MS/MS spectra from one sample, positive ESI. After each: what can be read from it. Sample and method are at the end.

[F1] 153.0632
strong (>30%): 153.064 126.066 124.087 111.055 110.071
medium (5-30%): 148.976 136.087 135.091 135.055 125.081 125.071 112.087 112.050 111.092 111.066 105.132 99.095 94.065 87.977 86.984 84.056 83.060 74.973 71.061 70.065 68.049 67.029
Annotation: By mass alone: 112.050 C4H6N3O+, 111.066 C4H7N4+, 111.055 C5H7N2O+, 84.056 C3H6N3+, 83.060 C4H7N2+, 71.061 C3H7N2+, 70.065 C4H8N+, 68.049 C4H6N+. No formula scored well. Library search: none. RT = 11.7 min

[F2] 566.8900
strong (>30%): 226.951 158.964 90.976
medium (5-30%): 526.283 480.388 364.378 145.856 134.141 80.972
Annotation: Likely inorganic or metal-containing ion. RT = 11.8 min

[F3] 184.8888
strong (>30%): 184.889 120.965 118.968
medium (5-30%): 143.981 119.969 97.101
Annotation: Likely inorganic or metal-containing ion. RT = 11.8 min

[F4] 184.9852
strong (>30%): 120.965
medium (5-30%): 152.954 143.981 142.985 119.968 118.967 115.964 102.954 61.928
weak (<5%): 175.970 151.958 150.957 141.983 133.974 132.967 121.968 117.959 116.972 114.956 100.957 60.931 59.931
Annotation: Likely inorganic or metal-containing ion. RT = 11.9 min

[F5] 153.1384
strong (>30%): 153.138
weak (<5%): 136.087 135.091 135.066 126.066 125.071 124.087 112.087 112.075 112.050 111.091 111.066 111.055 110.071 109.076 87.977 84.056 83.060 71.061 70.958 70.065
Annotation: Composition C9H17N2+; not identified further. This scan alone may not settle the call. RT = 11.8 min

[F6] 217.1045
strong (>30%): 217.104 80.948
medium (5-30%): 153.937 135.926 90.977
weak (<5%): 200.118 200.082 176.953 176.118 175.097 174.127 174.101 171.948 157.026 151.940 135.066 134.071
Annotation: Likely inorganic or metal-containing ion. RT = 11.8 min

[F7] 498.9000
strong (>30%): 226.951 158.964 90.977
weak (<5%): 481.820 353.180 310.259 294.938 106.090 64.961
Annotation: Reads as salt cluster ion (C7H3O10F6Na6+). RT = 11.8 min

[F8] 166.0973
strong (>30%): 166.097 [C8H12N3O+ (precursor)] 148.087 [C8H10N3+ loss of H2O] 125.082 124.087 [C6H10N3+ loss of C2H2O] 83.060 [C4H7N2+ loss of C4H5NO]
medium (5-30%): 149.082 142.967 125.071 [C6H9N2O+ loss of C2H3N] 107.060 [C6H7N2+ loss of C2H5NO]
weak (<5%): 149.091 149.070 147.092 125.964 125.107 123.091 123.079 109.076 97.076 84.064 84.056 84.044 82.065 67.029 66.034 59.061
Annotation: C8H12N3O+; most likely C8H11N3O as [M+H]+. No structure assigned. RT = 11.8 min.
Possible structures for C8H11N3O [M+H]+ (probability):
- N-(2,5-dimethylpyrimidin-4-yl)acetamide, CC(=O)Nc1nc(C)ncc1C (in silico): 9%
- CC(=O)Nc1cnc(C)nc1C (in silico): 4%
- CC(=O)Nc1nc(C)cnc1C (in silico): 4%
- other: 83%

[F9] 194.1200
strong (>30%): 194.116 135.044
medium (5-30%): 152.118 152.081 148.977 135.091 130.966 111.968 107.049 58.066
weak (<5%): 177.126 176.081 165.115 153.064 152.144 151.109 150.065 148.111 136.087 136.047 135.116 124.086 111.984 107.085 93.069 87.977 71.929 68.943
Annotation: By mass alone: 58.066 C3H8N+. No formula scored well. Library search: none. RT = 11.8 min

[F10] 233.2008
strong (>30%): 233.201 [C15H25N2+ (precursor)]
medium (5-30%): 191.130 190.159 [C13H20N+ loss of C2H5N] 176.081 175.098 174.128 [C12H16N+ loss of C3H9N] 174.103 148.111 [C10H14N+ loss of C5H11N] 148.084 109.076 [C6H9N2+] 73.029
weak (<5%): 188.145 175.122 [C11H15N2+ loss of C4H10] 125.081
Annotation: C15H25N2+; most likely C15H24N2 as [M+H]+. No structure assigned. RT = 11.8 min.
Possible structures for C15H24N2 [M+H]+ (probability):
- Aloperine, C1=C2CCCNC2C2CC1C1CCCCN1C2: 13%
- CC(C)c1cc2c(nc1C(C)C)CCN(C)C2: 6%
- other: 81%

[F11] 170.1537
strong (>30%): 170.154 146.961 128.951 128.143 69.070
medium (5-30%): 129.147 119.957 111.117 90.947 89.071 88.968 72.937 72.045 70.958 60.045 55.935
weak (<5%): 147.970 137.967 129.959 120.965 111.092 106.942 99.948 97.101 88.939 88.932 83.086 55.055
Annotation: Ion formula probably C10H20NO+. This scan alone may not settle the call. RT = 11.8 min

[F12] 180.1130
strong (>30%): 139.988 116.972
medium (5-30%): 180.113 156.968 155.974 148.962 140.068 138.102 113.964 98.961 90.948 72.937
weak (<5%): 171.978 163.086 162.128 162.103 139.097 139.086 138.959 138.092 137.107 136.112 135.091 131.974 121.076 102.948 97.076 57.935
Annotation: Ion formula probably C9H14N3O+. This scan alone may not settle the call. Some main peaks are unassigned, so the spectrum may be mixed. RT = 11.8 min

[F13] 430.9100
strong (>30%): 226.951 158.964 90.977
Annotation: Likely inorganic or metal-containing ion. RT = 11.8 min

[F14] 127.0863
strong (>30%): 127.087 [C6H11N2O+ (precursor)] 85.076 [C4H9N2+ loss of C2H2O] 59.061 [C2H7N2+ loss of C4H4O]
medium (5-30%): 109.076 [C6H9N2+ loss of H2O] 99.092 [C5H11N2+ loss of CO] 98.071 86.097 86.060 [C4H8NO+ loss of C2H3N] 86.035 85.059 84.056 84.045 [C4H6NO+ loss of C2H5N] 83.060 [C4H7N2+ loss of C2H4O] 69.070 [C5H9+ loss of CH2N2O] 69.034 [C4H5O+ loss of C2H6N2] 68.050 [C4H6N+ loss of C2H5NO] 60.045 [C2H6NO+ loss of C4H5N] 58.065 [C3H8N+ loss of C3H3NO]
weak (<5%): 116.972 110.096 85.053 85.048 85.040 [C3H5N2O+ loss of C3H6] 85.028 84.081 82.065 70.065 [C4H8N+ loss of C2H3NO] 56.050
Annotation: C6H11N2O+; most likely C6H10N2O as [M+H]+. No structure assigned. RT = 11.8 min.
Possible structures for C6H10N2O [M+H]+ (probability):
- 2,4-dimethyl-4,5-dihydro-1H-pyrimidin-6-one, CC1=NC(C)CC(=O)N1: 45%
- 2-methyl-1,4,5,6-tetrahydro-1,3-diazepin-7-one, CC1=NCCCC(=O)N1: 6%
- other: 49%

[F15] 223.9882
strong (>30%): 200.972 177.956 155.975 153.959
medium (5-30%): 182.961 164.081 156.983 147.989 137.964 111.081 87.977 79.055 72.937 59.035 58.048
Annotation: Likely inorganic or metal-containing ion. RT = 11.8 min

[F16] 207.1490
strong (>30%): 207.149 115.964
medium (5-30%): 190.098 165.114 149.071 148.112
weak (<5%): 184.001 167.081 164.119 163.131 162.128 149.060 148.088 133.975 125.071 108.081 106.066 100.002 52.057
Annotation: Ion formula probably C12H19N2O+. This scan alone may not settle the call. RT = 11.7 min

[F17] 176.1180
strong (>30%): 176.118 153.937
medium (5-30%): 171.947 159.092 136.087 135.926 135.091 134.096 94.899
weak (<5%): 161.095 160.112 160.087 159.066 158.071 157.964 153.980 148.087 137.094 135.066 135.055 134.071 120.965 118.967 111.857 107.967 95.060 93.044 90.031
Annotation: Ion formula probably C10H14N3+. This scan alone may not settle the call. RT = 11.8 min

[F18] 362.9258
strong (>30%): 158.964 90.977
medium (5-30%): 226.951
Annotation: Reads as salt cluster ion (C5H5O10Na6+). RT = 11.8 min

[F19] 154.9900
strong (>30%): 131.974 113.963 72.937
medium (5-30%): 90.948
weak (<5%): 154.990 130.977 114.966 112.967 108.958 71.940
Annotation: Likely inorganic or metal-containing ion. RT = 11.9 min

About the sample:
Source: Rattus
Instrument: Q Exactive
Study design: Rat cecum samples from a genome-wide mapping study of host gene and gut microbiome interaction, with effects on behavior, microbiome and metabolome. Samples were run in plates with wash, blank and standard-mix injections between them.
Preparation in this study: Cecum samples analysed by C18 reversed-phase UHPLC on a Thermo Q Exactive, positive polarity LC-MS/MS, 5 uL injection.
Material: cecum
Method: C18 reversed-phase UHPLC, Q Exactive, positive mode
Dataset: SEED - Rat Cecum
Accession: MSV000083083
